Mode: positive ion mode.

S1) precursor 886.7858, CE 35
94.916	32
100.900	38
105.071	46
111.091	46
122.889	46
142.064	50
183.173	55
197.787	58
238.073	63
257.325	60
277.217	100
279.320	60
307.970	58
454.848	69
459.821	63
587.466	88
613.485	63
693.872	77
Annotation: Ion formula probably C56H104NO6+. Retention 11.6 min.

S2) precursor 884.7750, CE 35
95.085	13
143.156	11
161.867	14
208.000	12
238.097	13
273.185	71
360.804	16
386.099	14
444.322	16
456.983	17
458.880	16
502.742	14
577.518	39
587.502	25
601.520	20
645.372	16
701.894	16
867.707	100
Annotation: Ion formula probably C56H102NO6+. This scan alone may not settle the call. Retention 11.6 min.

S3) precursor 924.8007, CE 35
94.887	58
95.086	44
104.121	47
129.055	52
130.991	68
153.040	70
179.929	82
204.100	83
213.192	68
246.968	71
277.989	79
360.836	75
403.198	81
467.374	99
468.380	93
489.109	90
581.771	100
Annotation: Ion formula probably C59H106NO6+. Retention 11.6 min.

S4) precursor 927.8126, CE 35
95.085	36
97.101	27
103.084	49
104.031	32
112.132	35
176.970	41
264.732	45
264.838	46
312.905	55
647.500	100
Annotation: Ion formula probably C58H107N2O6+. Another ion of the same compound would help confirm this. Retention 11.7 min.

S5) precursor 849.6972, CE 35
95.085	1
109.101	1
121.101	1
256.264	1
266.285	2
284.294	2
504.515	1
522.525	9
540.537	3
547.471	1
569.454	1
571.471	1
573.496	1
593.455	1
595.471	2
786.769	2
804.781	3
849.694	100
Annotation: Ion formula probably C53H94NaO6+. Retention 11.7 min.

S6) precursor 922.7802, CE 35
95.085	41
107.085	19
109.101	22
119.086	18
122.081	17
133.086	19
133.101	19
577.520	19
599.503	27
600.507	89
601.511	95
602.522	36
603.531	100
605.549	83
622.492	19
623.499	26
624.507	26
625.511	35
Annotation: Ion formula probably C59H102NO6+. What was isolated is the M+2 isotope of that ion. The spectrum may be mixed. Retention 11.5 min.

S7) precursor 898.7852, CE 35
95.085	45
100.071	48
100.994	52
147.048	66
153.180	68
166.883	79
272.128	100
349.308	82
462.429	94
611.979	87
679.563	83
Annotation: Ion formula probably C57H104NO6+. Much of the strong signal is not assigned to this ion. Retention 11.5 min.

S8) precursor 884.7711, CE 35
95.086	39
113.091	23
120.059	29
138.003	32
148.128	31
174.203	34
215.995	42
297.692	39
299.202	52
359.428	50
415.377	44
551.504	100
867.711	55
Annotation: Ion formula probably C56H102NO6+. Much of the strong signal is not assigned to this ion. Retention 11.7 min.

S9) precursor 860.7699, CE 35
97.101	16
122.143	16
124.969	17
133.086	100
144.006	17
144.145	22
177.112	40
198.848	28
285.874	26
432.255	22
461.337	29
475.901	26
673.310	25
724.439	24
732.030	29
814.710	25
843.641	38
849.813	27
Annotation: Ion formula probably C54H102NO6+. The spectrum may be mixed. Retention 11.6 min.

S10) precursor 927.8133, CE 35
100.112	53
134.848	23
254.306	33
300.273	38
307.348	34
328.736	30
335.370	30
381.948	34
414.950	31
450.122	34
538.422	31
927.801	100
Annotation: Ion formula probably C58H107N2O6+. Another ion of the same compound would help confirm this. Retention 11.6 min.

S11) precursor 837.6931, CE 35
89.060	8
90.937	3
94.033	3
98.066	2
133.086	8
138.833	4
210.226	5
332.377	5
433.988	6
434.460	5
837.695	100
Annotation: The ion is C52H94NaO6+. Another ion of the same compound would help confirm this. Retention 11.7 min.

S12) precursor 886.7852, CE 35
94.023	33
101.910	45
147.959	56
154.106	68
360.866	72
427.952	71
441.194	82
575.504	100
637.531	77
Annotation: Ion formula probably C56H104NO6+. Retention 11.6 min.

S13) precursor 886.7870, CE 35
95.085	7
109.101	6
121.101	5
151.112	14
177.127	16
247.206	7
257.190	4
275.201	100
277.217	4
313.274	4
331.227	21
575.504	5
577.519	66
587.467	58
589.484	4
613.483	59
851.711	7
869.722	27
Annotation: Ion formula probably C56H104NO6+. Retention 11.7 min.
Assigned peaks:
587.467 C37H63O5+
577.519 C37H69O4+
575.504 C37H67O4+
331.227 C21H31O3+
277.217 C18H29O2+
275.201 C18H27O2+
247.206 C17H27O+
177.127 C12H17O+
151.112 C10H15O+
121.101 C9H13+
109.101 C8H13+
95.085 C7H11+

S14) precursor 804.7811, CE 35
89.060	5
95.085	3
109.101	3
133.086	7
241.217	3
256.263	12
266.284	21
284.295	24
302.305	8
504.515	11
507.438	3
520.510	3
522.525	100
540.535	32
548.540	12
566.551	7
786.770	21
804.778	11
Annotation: C52H102NO4+; most likely C52H101NO4 as [M+H]+. No structure assigned. Class: Sphingolipids. The spectrum may be mixed. Retention 11.7 min.
Assigned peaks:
804.778 C52H102NO4+ precursor
786.770 C52H100NO3+ loss of H2O
566.551 C36H72NO3+
548.540 C36H70NO2+
540.535 C34H70NO3+
522.525 C34H68NO2+
504.515 C34H66NO+
302.305 C18H40NO2+
284.295 C18H38NO+
266.284 C18H36N+
256.263 C16H34NO+

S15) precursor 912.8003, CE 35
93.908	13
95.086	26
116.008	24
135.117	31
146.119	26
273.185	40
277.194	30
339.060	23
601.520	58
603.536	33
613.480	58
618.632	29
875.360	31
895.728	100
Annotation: Ion formula probably C58H106NO6+. Class: Glycerolipids. Retention 11.6 min.
Assigned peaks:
613.480 C39H65O5+
603.536 C39H71O4+
601.520 C39H69O4+
273.185 C18H25O2+
135.117 C10H15+
95.086 C7H11+

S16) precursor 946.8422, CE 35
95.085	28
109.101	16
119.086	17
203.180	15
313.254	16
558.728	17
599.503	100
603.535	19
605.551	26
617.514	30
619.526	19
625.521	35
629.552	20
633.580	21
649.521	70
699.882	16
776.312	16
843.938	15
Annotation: The ion is C59H112NO7+. This scan alone may not settle the call. Much of the strong signal is not assigned to this ion. Retention 11.6 min.

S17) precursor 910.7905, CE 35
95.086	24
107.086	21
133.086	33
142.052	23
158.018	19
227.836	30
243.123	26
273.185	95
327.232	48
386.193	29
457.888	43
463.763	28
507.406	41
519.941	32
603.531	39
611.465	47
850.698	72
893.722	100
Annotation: Ion formula probably C58H104NO6+. This scan alone may not settle the call. Retention 11.6 min.

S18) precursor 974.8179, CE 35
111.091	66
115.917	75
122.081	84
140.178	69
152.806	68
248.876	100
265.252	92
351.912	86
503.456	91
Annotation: Ion formula probably C63H108NO6+. Much of the strong signal is not assigned to this ion. Retention 11.6 min.

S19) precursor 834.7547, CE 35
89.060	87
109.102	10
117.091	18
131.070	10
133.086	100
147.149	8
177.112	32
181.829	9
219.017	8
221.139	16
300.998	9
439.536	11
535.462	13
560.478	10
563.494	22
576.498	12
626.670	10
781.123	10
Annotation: Ion formula probably C52H100NO6+. Retention 11.7 min.
Assigned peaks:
576.498 C36H66NO4+
560.478 C36H64O4+•
131.070 C6H11O3+
117.091 C6H13O2+
109.102 C8H13+

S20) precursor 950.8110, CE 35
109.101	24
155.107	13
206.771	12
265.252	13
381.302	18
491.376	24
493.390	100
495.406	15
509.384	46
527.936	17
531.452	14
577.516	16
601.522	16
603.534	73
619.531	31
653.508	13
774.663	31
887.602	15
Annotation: Ion formula probably C61H106NO6+. What was isolated is the M+2 isotope of that ion. Retention 11.7 min.

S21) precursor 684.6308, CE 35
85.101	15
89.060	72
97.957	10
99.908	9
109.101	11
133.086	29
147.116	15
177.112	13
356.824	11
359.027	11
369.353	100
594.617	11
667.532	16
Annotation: Likely the lipid CE 18:1;O (C45H78O3, [M+NH4]+). Retention 11.6 min.
Assigned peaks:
369.353 C27H45+
147.116 C11H15+
109.101 C8H13+
85.101 C6H13+

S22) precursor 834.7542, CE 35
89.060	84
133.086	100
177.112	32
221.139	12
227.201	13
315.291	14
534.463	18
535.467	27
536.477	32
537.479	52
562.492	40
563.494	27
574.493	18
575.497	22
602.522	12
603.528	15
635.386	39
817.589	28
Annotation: Ion formula probably C52H100NO6+. Retention 11.6 min.

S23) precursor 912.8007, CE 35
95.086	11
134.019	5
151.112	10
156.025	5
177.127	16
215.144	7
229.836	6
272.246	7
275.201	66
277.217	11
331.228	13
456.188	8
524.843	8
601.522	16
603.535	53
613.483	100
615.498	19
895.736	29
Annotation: C58H106NO6+; most likely C58H102O6 as [M+NH4]+. No structure assigned. Retention 11.7 min.
Assigned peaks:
615.498 C39H67O5+
613.483 C39H65O5+
603.535 C39H71O4+
331.228 C21H31O3+
277.217 C18H29O2+
275.201 C18H27O2+
215.144 C15H19O+
177.127 C12H17O+
151.112 C10H15O+
95.086 C7H11+

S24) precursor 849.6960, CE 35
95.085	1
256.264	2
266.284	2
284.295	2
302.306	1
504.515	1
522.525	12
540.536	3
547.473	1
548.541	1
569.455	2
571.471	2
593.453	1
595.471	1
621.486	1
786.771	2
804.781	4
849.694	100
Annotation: Ion formula probably C53H94NaO6+. Retention 11.6 min.

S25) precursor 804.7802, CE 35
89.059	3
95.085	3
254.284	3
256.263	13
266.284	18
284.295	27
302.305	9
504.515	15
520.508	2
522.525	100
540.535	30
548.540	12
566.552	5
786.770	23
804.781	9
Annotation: C52H102NO4+; most likely C52H101NO4 as [M+H]+. No structure assigned. Class: Sphingolipids. Retention 11.6 min.
Assigned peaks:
804.781 C52H102NO4+ precursor
786.770 C52H100NO3+ loss of H2O
566.552 C36H72NO3+
548.540 C36H70NO2+
540.535 C34H70NO3+
522.525 C34H68NO2+
504.515 C34H66NO+
302.305 C18H40NO2+
284.295 C18H38NO+
266.284 C18H36N+
256.263 C16H34NO+

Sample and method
Source: Homo sapiens
Instrument: Obitrap ID-X Tribrid
Study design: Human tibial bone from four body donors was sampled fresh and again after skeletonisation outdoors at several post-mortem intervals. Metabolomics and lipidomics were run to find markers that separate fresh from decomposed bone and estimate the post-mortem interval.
Clinical group: deceased body donor
Material: tibial bone
Method: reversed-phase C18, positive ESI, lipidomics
Decomposition stage: Fresh
Time: 2-10 days (fresh, pre-placement)
Project: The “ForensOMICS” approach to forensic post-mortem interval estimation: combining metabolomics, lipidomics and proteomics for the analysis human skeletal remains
